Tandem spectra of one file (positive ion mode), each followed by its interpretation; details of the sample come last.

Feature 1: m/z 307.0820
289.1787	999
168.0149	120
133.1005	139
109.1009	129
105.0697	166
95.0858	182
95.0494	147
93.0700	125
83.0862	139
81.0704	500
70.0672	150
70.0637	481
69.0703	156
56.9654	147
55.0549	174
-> Small ions: 95.0858 C7H11+, 93.0700 C7H9+, 83.0862 C6H11+, 81.0704 C6H9+, 69.0703 C5H9+, 55.0549 C4H7+. Elutes at 5.0 min.

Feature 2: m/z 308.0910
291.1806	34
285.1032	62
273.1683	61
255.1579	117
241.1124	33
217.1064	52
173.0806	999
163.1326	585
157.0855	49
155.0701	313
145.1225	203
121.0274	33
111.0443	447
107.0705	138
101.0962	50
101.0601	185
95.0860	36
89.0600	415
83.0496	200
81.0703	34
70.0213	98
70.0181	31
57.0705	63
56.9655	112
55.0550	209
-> Small ions: 107.0705 C4H11O3+, 89.0600 C4H9O2+, 57.0705 C4H9+, 55.0550 C4H7+. Possible markers: 89.0600 (polyethylene glycol unit). Candidate ion formulas, none certain: C10H18N3O6S+ 0.13. Elutes at 5.0 min.

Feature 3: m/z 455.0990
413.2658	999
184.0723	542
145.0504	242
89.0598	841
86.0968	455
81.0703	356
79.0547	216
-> Small ions: 89.0598 C4H9O2+, 86.0968 C5H12N+, 81.0703 C6H9+, 79.0547 C6H7+. Possible markers: 89.0598 (polyethylene glycol unit). Elutes at 5.0 min.

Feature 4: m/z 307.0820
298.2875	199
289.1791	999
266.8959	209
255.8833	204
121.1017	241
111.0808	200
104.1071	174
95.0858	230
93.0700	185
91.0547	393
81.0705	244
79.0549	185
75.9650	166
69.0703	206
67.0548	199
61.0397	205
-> Ion formula probably C16H11N4O3+. The call may need more than this one scan. Elutes at 5.0 min.

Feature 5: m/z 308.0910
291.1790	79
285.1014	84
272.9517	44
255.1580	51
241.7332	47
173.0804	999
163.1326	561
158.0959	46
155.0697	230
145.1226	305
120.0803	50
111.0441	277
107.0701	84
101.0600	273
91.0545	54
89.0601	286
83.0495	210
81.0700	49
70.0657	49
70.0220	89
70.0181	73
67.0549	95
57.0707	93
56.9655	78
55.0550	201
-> Small ions: 107.0701 C4H11O3+, 91.0545 C7H7+, 89.0601 C4H9O2+, 67.0549 C5H7+, 57.0707 C4H9+, 55.0550 C4H7+. Possible markers: 89.0601 (polyethylene glycol unit). Candidate ion formulas, none certain: C10H18N3O6S+ 0.16. Elutes at 5.0 min.

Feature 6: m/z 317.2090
317.2097	395	precursor
299.1987	141	C20H27O2+ (loss of H2O)
281.1905	56	C20H25O+ (loss of 2 H2O)
258.1775	58
203.1057	196	C13H15O2+
201.1264	52	C14H17O+
185.0963	59	C13H13O+
184.0730	41
173.0955	46	C12H13O+
157.1011	42	C12H13+
143.0851	200	C11H11+
137.0455	182
133.0655	44	C9H9O+
131.0859	73	C10H11+
119.0854	71	C9H11+
117.0697	75	C9H9+
105.0701	65	C8H9+
93.0701	69	C7H9+
91.0545	144	C7H7+
86.0319	215
85.0288	999	C4H5O2+
81.0701	83	C6H9+
79.0549	67	C6H7+
71.0858	140	C5H11+
69.0704	59	C5H9+
67.0546	42	C5H7+
60.0814	74
55.0549	44	C4H7+
-> C20H29O3+; most likely C20H28O3 as [M+H]+. No structure assigned. Elutes at 5.0 min.

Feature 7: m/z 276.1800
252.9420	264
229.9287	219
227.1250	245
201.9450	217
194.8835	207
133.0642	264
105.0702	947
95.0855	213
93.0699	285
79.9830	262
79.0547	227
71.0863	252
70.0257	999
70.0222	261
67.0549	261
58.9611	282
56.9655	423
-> The ion is C13H26NO5+. This scan alone may not settle the call. Elutes at 5.0 min.

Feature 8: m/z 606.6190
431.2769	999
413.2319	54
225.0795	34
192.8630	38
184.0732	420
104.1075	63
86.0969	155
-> Small ions: 104.1075 C5H14NO+, 86.0969 C5H12N+. Elutes at 5.0 min.

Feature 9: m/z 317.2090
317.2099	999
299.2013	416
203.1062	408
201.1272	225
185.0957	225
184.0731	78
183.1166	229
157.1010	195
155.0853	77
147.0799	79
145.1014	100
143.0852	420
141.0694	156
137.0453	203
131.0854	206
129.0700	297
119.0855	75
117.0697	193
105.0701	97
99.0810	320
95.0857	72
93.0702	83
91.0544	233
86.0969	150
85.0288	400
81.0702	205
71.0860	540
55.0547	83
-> Mass differences fit H2O to 299.2013. Small ions: 145.1014 C11H13+, 129.0700 C10H9+, 105.0701 C8H9+, 95.0857 C7H11+, 93.0702 C7H9+, 91.0544 C7H7+, 86.0969 C5H12N+, 85.0288 C4H5O2+, 81.0702 C6H9+, 71.0860 C5H11+, 55.0547 C4H7+. Possible markers: 91.0544 (benzyl or tropylium). Elutes at 5.0 min.

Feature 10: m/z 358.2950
340.2115	999
298.1779	89
227.1274	94
191.1067	207	C12H15O2+
173.0962	277	C12H13O+
163.1115	312	C11H15O+
147.1169	107	C11H15+
145.1010	314	C11H13+
135.1167	348	C10H15+
133.1010	104	C10H13+
121.1010	261	C9H13+
119.0855	273	C9H11+
118.0862	432
109.1015	266	C8H13+
108.0892	111
107.0857	290	C8H11+
107.0495	253	C7H7O+
105.0701	237	C8H9+
96.0890	119
95.0857	472	C7H11+
95.0495	83	C6H7O+
93.0702	322	C7H9+
91.0546	200	C7H7+
81.0702	382	C6H9+
79.0546	183	C6H7+
72.0812	612
67.0548	292	C5H7+
55.0549	200	C4H7+
-> Ion formula probably C20H40NO4+. This scan alone may not settle the call. Elutes at 5.1 min.

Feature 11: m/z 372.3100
355.2626	999
337.2520	61
245.1533	74
239.1790	114
227.1792	73
213.1634	106
199.1478	115	C15H19+
185.1324	88	C14H17+
171.1167	70	C13H15+
159.1166	150	C12H15+
157.1011	95	C12H13+
147.1166	78	C11H15+
145.1010	198	C11H13+
143.0854	70	C11H11+
133.1011	108	C10H13+
131.0855	91	C10H11+
121.1012	64	C9H13+
119.0856	147	C9H11+
109.1013	70	C8H13+
107.0857	128	C8H11+
105.0701	141	C8H9+
95.0859	134	C7H11+
93.0702	121	C7H9+
91.0546	70	C7H7+
81.0703	141	C6H9+
79.0547	64	C6H7+
67.0548	71	C5H7+
55.0550	88	C4H7+
-> The ion is C21H42NO4+. This scan alone may not settle the call. Elutes at 5.1 min.
Possible structures for C21H38O4 [M+NH4]+ (probability): Rioprostil, CCCCC(C)(O)CC=CC1C(O)CC(=O)C1CCCCCCCO (0.11); none of these (0.89)

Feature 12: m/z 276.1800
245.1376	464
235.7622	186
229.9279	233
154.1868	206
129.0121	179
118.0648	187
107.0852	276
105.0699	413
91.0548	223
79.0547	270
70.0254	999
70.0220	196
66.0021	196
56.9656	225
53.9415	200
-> The ion is C13H26NO5+. This scan alone may not settle the call. Elutes at 5.1 min.

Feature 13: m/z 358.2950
340.2105	999
191.1056	141	C12H15O2+
173.0959	147	C12H13O+
163.1114	234	C11H15O+
145.1008	446	C11H13+
135.1169	377	C10H15+
131.0857	137	C10H11+
121.1012	370	C9H13+
120.0892	162
119.0858	147	C9H11+
118.0860	440
109.1014	129	C8H13+
108.0892	201
107.0856	513	C8H11+
106.0733	154
105.0700	344	C8H9+
96.0888	162
95.0857	487	C7H11+
94.0736	179
93.0699	410	C7H9+
91.0542	162	C7H7+
83.0859	171	C6H11+
81.0702	699	C6H9+
79.0547	200	C6H7+
72.0812	578
69.0704	141	C5H9+
67.0547	230	C5H7+
55.0549	215	C4H7+
-> Ion formula probably C20H40NO4+. This scan alone may not settle the call. Elutes at 5.1 min.

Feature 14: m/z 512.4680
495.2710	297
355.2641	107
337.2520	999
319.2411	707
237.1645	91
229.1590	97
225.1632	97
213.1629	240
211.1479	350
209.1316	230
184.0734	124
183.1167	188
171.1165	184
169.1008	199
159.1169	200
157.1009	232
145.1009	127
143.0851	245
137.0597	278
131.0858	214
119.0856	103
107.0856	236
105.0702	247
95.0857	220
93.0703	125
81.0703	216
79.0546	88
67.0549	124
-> Small ions: 131.0858 C10H11+, 119.0856 C9H11+, 107.0856 C8H11+, 105.0702 C8H9+, 95.0857 C7H11+, 93.0703 C7H9+, 81.0703 C6H9+, 79.0546 C6H7+, 67.0549 C5H7+. Elutes at 5.1 min.

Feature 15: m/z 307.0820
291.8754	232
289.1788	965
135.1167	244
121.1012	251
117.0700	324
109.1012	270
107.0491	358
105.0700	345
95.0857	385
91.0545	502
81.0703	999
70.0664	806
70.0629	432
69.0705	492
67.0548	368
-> Ion formula probably C16H11N4O3+. The call may need more than this one scan. Elutes at 5.1 min.

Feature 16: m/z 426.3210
403.0206	59
382.2259	252
373.2735	298	C24H37O3+ (loss of 2 H2O + NH3)
362.2330	92
355.2619	999	C24H35O2+ (loss of H9NO3)
312.1404	119
287.1176	76
193.1206	59
184.0738	82
107.0861	97	C8H11+
105.0704	73	C8H9+
101.0596	62	C5H9O2+
95.0861	70	C7H11+
93.0704	70	C7H9+
91.0549	69	C7H7+
89.0600	140
83.0862	70	C6H11+
81.0703	223	C6H9+
79.0548	60	C6H7+
67.0549	91	C5H7+
57.0707	76	C4H9+
-> [M+NH4]+ of C24H40O5; probably cholic acid, CC(CCC(=O)O)C1CCC2C3C(O)CC4CC(O)CCC4(C)C3CC(O)C12C or a near isomer. Elutes at 5.1 min.
Possible structures for C24H40O5 [M+NH4]+ (probability): cholic acid, CC(CCC(=O)O)C1CCC2C3C(O)CC4CC(O)CCC4(C)C3CC(O)C12C (0.47); Muricholic acid, CC(CCC(=O)O)C1CCC2C3C(O)C(O)C4CC(O)CCC4(C)C3CCC12C (0.06); avicholic acid, CC(CCC(=O)O)C1C(O)CC2C3C(O)CC4CC(O)CCC4(C)C3CCC21C (0.05); 3alpha,7beta,21chi-Trihydroxy-5beta-cholan-24-oic Acid, CC12CCC(O)CC1CC(O)C1C2CCC2(C)C(C(CO)CCC(=O)O)CCC12 (0.04); 1beta,3alpha,7alpha-Trihydroxy-5beta-cholan-24-oic Acid, CC(CCC(=O)O)C1CCC2C3C(O)CC4CC(O)CC(O)C4(C)C3CCC12C (0.04); none of these (0.34)

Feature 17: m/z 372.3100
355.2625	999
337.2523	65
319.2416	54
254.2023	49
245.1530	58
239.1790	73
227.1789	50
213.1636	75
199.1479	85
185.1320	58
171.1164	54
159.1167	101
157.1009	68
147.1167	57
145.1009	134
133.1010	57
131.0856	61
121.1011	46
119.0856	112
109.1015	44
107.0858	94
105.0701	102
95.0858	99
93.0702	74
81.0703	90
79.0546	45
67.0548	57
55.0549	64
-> The ion is C21H42NO4+. This scan alone may not settle the call. Some main peaks are unassigned, so the spectrum may be mixed. Elutes at 5.1 min.

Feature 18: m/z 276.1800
272.8488	252
166.0858	349
83.0860	999	C6H11+
54.9586	229
-> C13H26NO5+; most likely C13H22O5 as [M+NH4]+. No structure assigned. This scan alone may not settle the call. Elutes at 5.1 min.

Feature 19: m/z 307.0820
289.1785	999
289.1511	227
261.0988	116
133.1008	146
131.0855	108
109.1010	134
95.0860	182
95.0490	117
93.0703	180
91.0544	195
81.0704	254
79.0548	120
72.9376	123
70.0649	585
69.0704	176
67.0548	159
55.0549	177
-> Ion formula probably C16H11N4O3+. The call may need more than this one scan. Elutes at 5.1 min.

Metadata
Species: Papio
Acquired on: Q Exactive
Preparation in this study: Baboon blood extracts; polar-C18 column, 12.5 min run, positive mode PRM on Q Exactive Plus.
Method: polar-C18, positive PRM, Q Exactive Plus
Material: blood
Data set: Massive UTEP BB Pos PRM 04192019
MassIVE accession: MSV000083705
